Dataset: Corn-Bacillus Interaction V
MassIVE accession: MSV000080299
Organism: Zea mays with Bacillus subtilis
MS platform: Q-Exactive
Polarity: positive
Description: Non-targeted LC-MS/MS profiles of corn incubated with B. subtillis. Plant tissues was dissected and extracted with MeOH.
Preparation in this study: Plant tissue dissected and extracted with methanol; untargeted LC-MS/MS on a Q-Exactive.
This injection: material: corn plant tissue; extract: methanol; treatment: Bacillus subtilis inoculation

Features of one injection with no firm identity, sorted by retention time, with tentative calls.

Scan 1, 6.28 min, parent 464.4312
data = [(89.0598,100),(133.0860,43),(195.1229,34,"C8H19O5+"),(447.4037,22,"C26H55O5+ (loss of NH3)"),(85.1014,16,"C6H13+"),(177.1144,11),(107.0713,11,"C4H11O3+"),(447.3499,5),(83.0863,4,"C6H11+"),(151.0984,3),(448.4134,3)]
Annotation: Tentatively 2-[2-[2-(2-octadecoxyethoxy)ethoxy]ethoxy]ethanol, CCCCCCCCCCCCCCCCCCOCCOCCOCCOCCO or a related isomer (C26H54O5, [M+NH4]+). (p = 0.69).
Chance of each structure for C26H54O5 [M+NH4]+: 69% 2-[2-[2-(2-octadecoxyethoxy)ethoxy]ethoxy]ethanol, CCCCCCCCCCCCCCCCCCOCCOCCOCCOCCO | 31% not listed

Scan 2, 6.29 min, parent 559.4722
data = [(81.0701,100,"C6H9+"),(95.0856,89,"C7H11+"),(109.1013,38,"C8H13+"),(279.2315,26,"C18H31O2+"),(123.1169,23,"C9H15+"),(137.1325,17,"C10H17+"),(177.0547,17,"C10H9O3+"),(93.0700,16,"C7H9+"),(107.0856,14,"C8H11+"),(121.1012,13,"C9H13+"),(135.1168,11,"C10H15+"),(79.0545,10,"C6H7+"),(83.0857,10,"C6H11+"),(133.1012,9,"C10H13+"),(173.1327,9,"C13H17+"),(149.1325,8,"C11H17+"),(97.1011,8,"C7H13+"),(447.3470,8,"C28H47O4+"),(147.1169,8,"C11H15+"),(131.0856,8,"C10H11+"),(96.0889,7),(82.0734,7),(119.0857,7,"C9H11+"),(105.0700,7,"C8H9+"),(161.1326,6,"C12H17+"),(91.0543,6,"C7H7+"),(559.4688,6,"C36H63O4+ (precursor)"),(261.2207,5,"C18H29O+"),(163.1482,5,"C12H19+"),(187.1483,5,"C14H19+"),(151.1483,5,"C11H19+"),(280.2346,5),(195.1378,5,"C12H19O2+"),(159.1170,5,"C12H15+"),(145.1011,5,"C11H13+"),(145.0282,4)]
Annotation: Tentative composition C36H63O4+. (p = 0.82)

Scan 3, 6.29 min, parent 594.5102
data = [(279.2315,100,"C18H31O2+"),(95.0856,38,"C7H11+"),(81.0700,37,"C6H9+"),(280.2349,23),(109.1012,19,"C8H13+"),(123.1168,14,"C9H15+"),(559.4724,13,"C36H63O4+ (loss of H2O + NH3)"),(121.1012,12,"C9H13+"),(261.2211,12,"C18H29O+"),(137.1325,11,"C10H17+"),(135.1168,8,"C10H15+"),(93.0700,8,"C7H9+"),(107.0855,7,"C8H11+"),(560.4761,7),(149.1325,6,"C11H17+"),(297.2414,6,"C18H33O3+"),(139.1118,6,"C9H15O+"),(133.1012,6,"C10H13+"),(83.0857,5,"C6H11+"),(195.1379,5,"C12H19O2+"),(336.2226,5),(97.1012,5,"C7H13+"),(173.1326,5,"C13H17+"),(243.2108,5,"C18H27+"),(147.1168,5,"C11H15+"),(447.3466,5),(337.2251,5),(79.0544,5,"C6H7+"),(209.1537,5,"C13H21O2+"),(113.0961,5,"C7H13O+"),(131.0856,4,"C10H11+"),(151.1482,4,"C11H19+"),(163.1482,4),(161.1326,4),(159.1169,4),(96.0890,4)]
Annotation: Tentative composition C36H68NO5+. (p = 0.51)

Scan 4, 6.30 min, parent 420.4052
data = [(89.0598,100),(151.0965,62,"C6H15O4+"),(133.0861,33),(85.1014,16,"C6H13+"),(403.3791,16,"C24H51O4+ (loss of NH3)"),(165.0930,8),(107.0713,7),(195.1253,7)]
Annotation: Tentatively 2-[2-(2-octadecoxyethoxy)ethoxy]ethanol, CCCCCCCCCCCCCCCCCCOCCOCCOCCO or a related isomer (C24H50O4, [M+NH4]+). Likely class: Organooxygen compounds. (p = 0.65).
Chance of each structure for C24H50O4 [M+NH4]+: 65% 2-[2-(2-octadecoxyethoxy)ethoxy]ethanol, CCCCCCCCCCCCCCCCCCOCCOCCOCCO | 3% CC(C)CCCCCCCCCCCCCCCOCCOCCOCCO (in silico) | 32% not listed

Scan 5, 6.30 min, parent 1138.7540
data = [(219.1746,100,"C15H23O+"),(563.2281,85),(163.1119,62,"C11H15O+"),(619.2916,42),(731.4161,38,"C44H59O9+"),(675.3528,38,"C40H51O9+"),(107.0493,31,"C7H7O+"),(564.2303,30),(729.2889,26,"C41H45O12+"),(732.4184,18),(415.1752,17,"C23H27O7+"),(220.1778,16),(205.1226,16,"C13H17O2+"),(676.3586,16),(149.0603,14,"C9H9O2+"),(620.2968,13),(83.0494,12,"C5H7O+"),(730.3087,10),(787.4921,9,"C52H67O6+"),(843.5569,8),(785.3691,8),(164.1173,7),(711.2953,4)]
Annotation: Tentative composition C69H104NO12+. (p = 0.55).
Chance of each structure for C69H100O12 [M+NH4]+: 11% CC(C)(C)c1cc(CCC(=O)OC(OC(=O)CCc2cc(C(C)(C)C)c(O)c(C(C)(C)C)c2)(OC(=O)CCc2cc(C(C)(C)C)c(O)c(C(C)(C)C)c2)OC(=O)CCc2cc(C(C)(C)C)c(O)c(C(C)(C)C)c2)cc(C(C)(C)C)c1O | 9% CC(C)(C)c1cc(CCC(=O)OCC(COC(=O)CCc2cc(C(C)(C)C)c(O)c(C(C)(C)C)c2)(COC(=O)CCc2cc(C(C)(C)C)c(O)c(C(C)(C)C)c2)COC(=O)CCc2cc(C(C)(C)C)c(O)c(C(C)(C)C)c2)ccc1O | 80% not listed

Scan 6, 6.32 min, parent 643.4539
data = [(643.4542,100,"C37H64NaO7+ (precursor)"),(363.2141,12,"C19H32NaO5+"),(543.3690,4,"C31H52NaO6+"),(364.2226,3),(109.1023,2),(177.0573,2),(95.0867,2),(313.2776,2),(545.3558,2),(81.0704,2,"C6H9+"),(289.2215,1),(239.1290,1,"C13H19O4+"),(89.0604,1),(209.1164,1,"C12H17O3+"),(544.3826,1),(314.2795,1),(333.2073,1,"C20H29O4+"),(335.2244,1),(149.1341,1),(577.6191,1),(93.0707,1,"C7H9+"),(80.0552,1),(145.0295,1),(345.2107,1),(119.0867,1),(221.1172,1,"C13H17O3+"),(467.3763,1),(464.1808,1),(133.0871,1),(507.4165,1,"C33H56NaO2+"),(462.1126,1),(102.0680,1),(105.0710,1),(117.0914,1,"C6H13O2+"),(335.0893,1),(85.1022,1)]
Annotation: Tentative composition C37H64NaO7+. Another ion of the same compound would help confirm this. (p = 0.74)

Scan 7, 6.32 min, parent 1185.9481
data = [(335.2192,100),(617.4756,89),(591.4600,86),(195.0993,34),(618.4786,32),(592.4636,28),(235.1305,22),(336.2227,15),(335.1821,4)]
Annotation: Tentative composition C72H129O12+. Another ion of the same compound would help confirm this. Some main peaks are unassigned, so the spectrum may be mixed.

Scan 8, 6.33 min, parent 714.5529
data = [(262.2527,100,"C18H32N+"),(263.2564,21),(516.4778,18,"C34H62NO2+"),(534.4876,10,"C34H64NO3+"),(517.4808,8),(250.2528,7,"C17H32N+"),(280.2631,7,"C18H34NO+"),(94.0652,5,"C6H8N+"),(518.4914,5,"C34H64NO2+"),(535.4909,5),(245.2262,5,"C18H29+"),(272.2583,5,"C16H34NO2+"),(81.0701,4,"C6H9+"),(95.0855,4),(121.1013,4),(93.0700,4),(107.0856,3),(119.0855,3),(233.2264,3),(504.4771,3),(135.1167,3)]
Annotation: Tentatively the lipid HexCer 34:2;O3 (C40H75NO9, [M+H]+). (p = 0.52)

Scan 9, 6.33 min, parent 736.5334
data = [(736.5338,100,"C40H75NNaO9+ (precursor)"),(482.3076,3,"C24H45NNaO7+"),(117.0922,1),(320.2610,1),(483.3203,1,"C26H45NO7+•"),(102.0684,1)]
Annotation: C40H75NNaO9+; most likely C40H75NO9 as [M+Na]+. No structure assigned. This scan alone may not settle the call. (p = 0.83)

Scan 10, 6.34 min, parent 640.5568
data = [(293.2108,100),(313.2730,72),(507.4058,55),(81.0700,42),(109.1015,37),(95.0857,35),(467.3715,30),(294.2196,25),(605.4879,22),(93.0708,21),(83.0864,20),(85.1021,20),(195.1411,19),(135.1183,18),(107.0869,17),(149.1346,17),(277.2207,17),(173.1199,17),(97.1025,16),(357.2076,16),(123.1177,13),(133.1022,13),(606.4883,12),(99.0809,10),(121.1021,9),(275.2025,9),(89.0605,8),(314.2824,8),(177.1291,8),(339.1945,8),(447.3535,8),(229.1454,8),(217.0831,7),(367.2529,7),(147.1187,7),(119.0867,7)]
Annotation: Low-mass fragments fit 133.1022 C10H13+, 123.1177 C9H15+, 121.1021 C9H13+, 109.1015 C8H13+, 99.0809 C6H11O+, 95.0857 C7H11+, 93.0708 C7H9+, 89.0605 C4H9O2+, 85.1021 C6H13+, 83.0864 C6H11+, 81.0700 C6H9+.

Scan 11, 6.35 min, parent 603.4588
data = [(603.4597,100,"C35H64NaO6+ (precursor)"),(349.2350,25,"C19H34NaO4+"),(347.2193,17,"C19H32NaO4+"),(348.2238,5),(249.1502,3),(262.2570,3),(109.1024,3),(81.0704,2,"C6H9+"),(95.0862,1,"C7H11+"),(277.2217,1),(275.2022,1,"C18H27O2+"),(331.2290,1),(293.2141,1),(119.0868,1),(121.1020,1),(97.1021,1),(263.2599,1),(149.1343,1)]
Annotation: C35H64NaO6+; most likely C35H64O6 as [M+Na]+. No structure assigned. This scan alone may not settle the call. (p = 0.71)

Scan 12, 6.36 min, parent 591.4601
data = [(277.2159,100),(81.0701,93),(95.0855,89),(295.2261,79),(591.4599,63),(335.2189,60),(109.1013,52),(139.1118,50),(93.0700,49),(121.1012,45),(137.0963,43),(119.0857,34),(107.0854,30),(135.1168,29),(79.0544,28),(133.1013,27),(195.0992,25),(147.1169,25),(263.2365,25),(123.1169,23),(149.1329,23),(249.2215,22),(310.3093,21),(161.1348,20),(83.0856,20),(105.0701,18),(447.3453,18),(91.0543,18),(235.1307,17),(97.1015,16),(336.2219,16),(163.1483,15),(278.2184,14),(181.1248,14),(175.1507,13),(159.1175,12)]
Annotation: Low-mass fragments fit 163.1483 C12H19+, 159.1175 C12H15+, 149.1329 C11H17+, 147.1169 C11H15+, 135.1168 C10H15+, 133.1013 C10H13+, 123.1169 C9H15+, 121.1012 C9H13+, 119.0857 C9H11+, 109.1013 C8H13+, 107.0854 C8H11+, 105.0701 C8H9+, 97.1015 C7H13+, 95.0855 C7H11+, 93.0700 C7H9+, 91.0543 C7H7+, 83.0856 C6H11+, 81.0701 C6H9+, 79.0544 C6H7+. Often a marker: 91.0543 (benzyl or tropylium); isomers are possible. Tentative formulas, best first: C34H64NaO6+, score 0.12.

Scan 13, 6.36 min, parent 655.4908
data = [(655.4909,100,"C39H68NaO6+ (precursor)"),(303.2313,19),(319.2243,10,"C18H32NaO3+"),(337.2739,8,"C21H37O3+"),(81.0700,7,"C6H9+"),(375.2508,6),(95.0856,6,"C7H11+"),(179.1429,5,"C12H19O+"),(301.2133,4,"C18H30NaO2+"),(93.0700,3,"C7H9+"),(109.1015,3,"C8H13+"),(305.2477,3,"C20H33O2+"),(377.2701,2,"C23H37O4+"),(121.1012,2,"C9H13+"),(267.0862,2,"C13H15O6+"),(107.0854,2,"C8H11+"),(376.2534,2),(83.0858,2,"C6H11+"),(119.0857,2,"C9H11+"),(275.2372,2,"C19H31O+"),(205.1591,2,"C14H21O+"),(320.2278,2),(135.1169,2,"C10H15+"),(79.0545,2,"C6H7+"),(133.1030,2),(177.1299,1),(97.1021,1,"C7H13+"),(123.0815,1,"C8H11O+"),(249.0791,1),(91.0551,1,"C7H7+"),(285.1014,1),(123.1182,1),(147.1187,1),(447.3539,1),(335.2621,1),(221.0841,1)]
Annotation: C39H68NaO6+; most likely C39H68O6 as [M+Na]+. No structure assigned. This scan alone may not settle the call. (p = 0.78)

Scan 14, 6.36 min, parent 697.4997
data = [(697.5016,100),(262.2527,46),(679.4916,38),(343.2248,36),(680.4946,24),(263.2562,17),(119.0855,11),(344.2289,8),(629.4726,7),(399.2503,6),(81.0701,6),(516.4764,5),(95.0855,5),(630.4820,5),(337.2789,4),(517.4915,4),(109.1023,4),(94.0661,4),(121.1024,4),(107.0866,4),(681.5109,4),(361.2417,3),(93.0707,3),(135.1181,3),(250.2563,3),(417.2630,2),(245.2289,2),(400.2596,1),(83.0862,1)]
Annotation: Tentative composition C43H69O7+. Another ion of the same compound would help confirm this.

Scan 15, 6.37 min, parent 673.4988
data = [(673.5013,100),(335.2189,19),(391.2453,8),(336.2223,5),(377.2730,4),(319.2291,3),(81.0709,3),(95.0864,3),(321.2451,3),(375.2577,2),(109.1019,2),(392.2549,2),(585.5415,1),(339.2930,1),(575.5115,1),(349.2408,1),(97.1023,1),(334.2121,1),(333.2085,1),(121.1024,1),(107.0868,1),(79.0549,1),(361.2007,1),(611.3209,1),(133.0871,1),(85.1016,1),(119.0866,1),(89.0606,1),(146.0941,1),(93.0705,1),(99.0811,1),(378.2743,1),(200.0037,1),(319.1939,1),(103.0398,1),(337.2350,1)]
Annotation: Low-mass fragments fit 109.1019 C8H13+, 95.0864 C7H11+, 81.0709 C6H9+.
